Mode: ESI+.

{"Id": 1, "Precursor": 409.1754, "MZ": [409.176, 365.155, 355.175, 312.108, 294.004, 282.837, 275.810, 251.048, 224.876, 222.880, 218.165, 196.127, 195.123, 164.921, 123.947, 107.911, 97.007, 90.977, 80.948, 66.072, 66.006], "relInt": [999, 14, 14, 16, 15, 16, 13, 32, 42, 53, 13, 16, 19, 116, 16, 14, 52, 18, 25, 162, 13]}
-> Ion formula probably C21H26N2NaO5+. This ion alone may not settle the call. tR 84 s. Energy setting: 27.5.

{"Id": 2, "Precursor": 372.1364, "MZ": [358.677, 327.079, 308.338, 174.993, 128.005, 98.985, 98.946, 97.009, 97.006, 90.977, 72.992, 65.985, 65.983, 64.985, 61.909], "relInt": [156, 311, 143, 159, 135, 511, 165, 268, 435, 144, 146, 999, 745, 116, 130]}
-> Losses from the precursor: C2H7N to 327.079. Small ions: 72.992 C2HO3+. No formula scored well. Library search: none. The spectrum may be mixed. tR 87 s. Energy setting: 27.5.

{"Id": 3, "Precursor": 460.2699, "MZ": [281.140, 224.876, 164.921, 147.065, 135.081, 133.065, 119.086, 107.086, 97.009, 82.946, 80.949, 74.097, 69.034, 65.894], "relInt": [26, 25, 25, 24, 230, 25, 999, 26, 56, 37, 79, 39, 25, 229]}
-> Tentative formulas, best first: C26H38NO6+, score 0.54. If C26H38NO6+: assigned ions: 135.081 C9H11O+, 119.086 C9H11+. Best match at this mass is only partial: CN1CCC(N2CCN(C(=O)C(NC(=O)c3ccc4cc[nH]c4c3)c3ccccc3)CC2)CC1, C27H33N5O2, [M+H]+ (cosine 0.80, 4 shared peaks). tR 85 s. Energy setting: 27.5.

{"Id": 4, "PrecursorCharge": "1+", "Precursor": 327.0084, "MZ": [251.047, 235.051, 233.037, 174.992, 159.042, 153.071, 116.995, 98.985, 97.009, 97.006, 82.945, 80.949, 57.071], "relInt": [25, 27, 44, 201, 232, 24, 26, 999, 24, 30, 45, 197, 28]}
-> Ion formula probably C9H19Cl3O4P+. The spectrum may be mixed. tR 85 s. Energy setting: 27.5.

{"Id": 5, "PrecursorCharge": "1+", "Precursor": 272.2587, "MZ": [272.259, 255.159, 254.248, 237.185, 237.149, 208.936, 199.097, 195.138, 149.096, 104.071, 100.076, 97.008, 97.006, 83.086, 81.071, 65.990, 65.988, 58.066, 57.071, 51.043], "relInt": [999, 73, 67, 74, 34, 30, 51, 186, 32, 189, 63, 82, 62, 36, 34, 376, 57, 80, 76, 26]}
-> C16H34NO2+; most likely C16H33NO2 as [M+H]+. No structure assigned. tR 85 s. Energy setting: 27.5.

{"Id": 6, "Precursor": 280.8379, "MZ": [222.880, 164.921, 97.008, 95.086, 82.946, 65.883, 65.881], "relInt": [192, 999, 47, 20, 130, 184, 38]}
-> Reads as inorganic or metal-containing ion. Estimated probability 0.80. The spectrum may be mixed. tR 83 s. Energy setting: 27.5.

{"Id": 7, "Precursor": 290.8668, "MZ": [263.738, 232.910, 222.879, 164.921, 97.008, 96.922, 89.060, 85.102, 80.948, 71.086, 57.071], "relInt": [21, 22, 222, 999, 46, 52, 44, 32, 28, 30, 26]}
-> Reads as inorganic or metal-containing ion. Estimated probability 0.80. The spectrum may be mixed. tR 83 s. Energy setting: 27.5.

{"Id": 8, "PrecursorCharge": "1+", "Precursor": 452.3223, "MZ": [410.180, 345.770, 317.196, 273.170, 261.134, 255.160, 239.149, 223.190, 217.107, 198.863, 183.087, 177.112, 173.081, 163.133, 157.086, 155.070, 149.118, 145.123, 133.086, 129.987, 107.071, 97.009, 97.005, 89.060, 82.946, 80.949, 66.032, 57.071], "relInt": [56, 54, 360, 105, 111, 130, 142, 56, 222, 62, 51, 91, 116, 999, 154, 702, 113, 794, 283, 48, 161, 77, 90, 791, 91, 209, 531, 91], "label": ["", "", "", "", "", "", "C10H23O6+", "", "C10H17O5+", "", "C6H15O6+", "C8H17O4+", "C8H13O4+", "C8H19O3+", "C8H13O3+", "C8H11O3+", "C7H17O3+", "C8H17O2+", "C6H13O3+", "", "C4H11O3+", "", "", "C4H9O2+", "", "", "", "C4H9+"]}
-> [M+NH4]+ of C22H42O8; best candidate, uncertain: Bis[2-(2-butoxyethoxy)ethyl] hexandioate, CCCCOCCOCCOC(=O)CCCCC(=O)OCCOCCOCCCC. Estimated probability 0.70. tR 82 s. Energy setting: 27.5.
Structure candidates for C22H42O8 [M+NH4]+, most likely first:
  Bis[2-(2-butoxyethoxy)ethyl] hexandioate, CCCCOCCOCCOC(=O)CCCCC(=O)OCCOCCOCCCC: 0.70
  none of these: 0.30

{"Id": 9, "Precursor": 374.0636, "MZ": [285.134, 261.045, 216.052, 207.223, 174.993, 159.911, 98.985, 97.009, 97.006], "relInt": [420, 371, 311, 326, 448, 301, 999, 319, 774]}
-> Reads as inorganic or metal-containing ion. A better scan would help confirm this. Estimated probability 0.78. tR 87 s. Energy setting: 27.5.

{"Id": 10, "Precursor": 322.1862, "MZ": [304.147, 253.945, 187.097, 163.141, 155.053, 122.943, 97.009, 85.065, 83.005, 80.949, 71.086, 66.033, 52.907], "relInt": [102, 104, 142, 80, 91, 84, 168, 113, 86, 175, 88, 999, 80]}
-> Small ions: 85.065 C5H9O+, 71.086 C5H11+. No formula scored well. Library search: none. The spectrum may be mixed. tR 83 s. Energy setting: 27.5.

{"Id": 11, "PrecursorCharge": "1+", "Precursor": 313.1437, "MZ": [215.084, 209.081, 191.071, 159.021, 149.024, 97.006, 91.055, 80.949, 66.068, 59.050], "relInt": [48, 45, 55, 39, 301, 30, 999, 49, 123, 49], "label": ["", "C11H13O4+", "C11H11O3+", "", "C8H5O3+", "", "C7H7+", "", "", "C3H7O+"]}
-> Likely Benzyl butyl phthalate, CCCCOC(=O)c1ccccc1C(=O)OCc1ccccc1 or a close isomer (C19H20O4, [M+H]+). Estimated probability 0.82. tR 87 s. Energy setting: 27.5.
Structure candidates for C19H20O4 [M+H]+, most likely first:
  Benzyl butyl phthalate, CCCCOC(=O)c1ccccc1C(=O)OCc1ccccc1: 0.82
  none of these: 0.18

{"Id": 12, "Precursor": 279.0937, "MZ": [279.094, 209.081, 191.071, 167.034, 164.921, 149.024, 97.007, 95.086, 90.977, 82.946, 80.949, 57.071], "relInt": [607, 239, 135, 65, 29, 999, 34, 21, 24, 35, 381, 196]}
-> Ion formula probably C18H16OP+. The call may need more than this one scan. Much of the strong signal is not assigned to this ion. The spectrum may be mixed. tR 86 s. Energy setting: 27.5.

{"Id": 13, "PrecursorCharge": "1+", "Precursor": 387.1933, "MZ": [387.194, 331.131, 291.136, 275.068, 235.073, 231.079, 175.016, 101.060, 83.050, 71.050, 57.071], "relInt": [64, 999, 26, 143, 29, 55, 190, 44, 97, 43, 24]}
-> Ion formula probably C21H27N2O5+. A better scan would help confirm this. tR 84 s. Energy setting: 27.5.

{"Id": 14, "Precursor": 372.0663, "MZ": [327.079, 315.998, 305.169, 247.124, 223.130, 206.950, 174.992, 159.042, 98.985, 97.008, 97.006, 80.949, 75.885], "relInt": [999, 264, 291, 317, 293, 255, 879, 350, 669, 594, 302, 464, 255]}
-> Reads as inorganic or metal-containing ion. A better scan would help confirm this. Estimated probability 0.78. The spectrum may be mixed. tR 85 s. Energy setting: 27.5.

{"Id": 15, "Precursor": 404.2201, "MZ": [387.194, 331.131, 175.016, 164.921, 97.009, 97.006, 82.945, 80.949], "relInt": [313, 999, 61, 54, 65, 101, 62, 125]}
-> Ion formula probably C21H30N3O5+. This ion alone may not settle the call. tR 85 s. Energy setting: 27.5.

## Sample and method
Species: Homo sapiens
Instrument: Thermo Q Exactive Orbitrap
Material: Adipocyte spheroids
Time: day 12
Strain: TERT-hWA
Treatment: adipogenic differentiation cocktail
Method: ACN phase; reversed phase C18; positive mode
Extract: ACN phase
Data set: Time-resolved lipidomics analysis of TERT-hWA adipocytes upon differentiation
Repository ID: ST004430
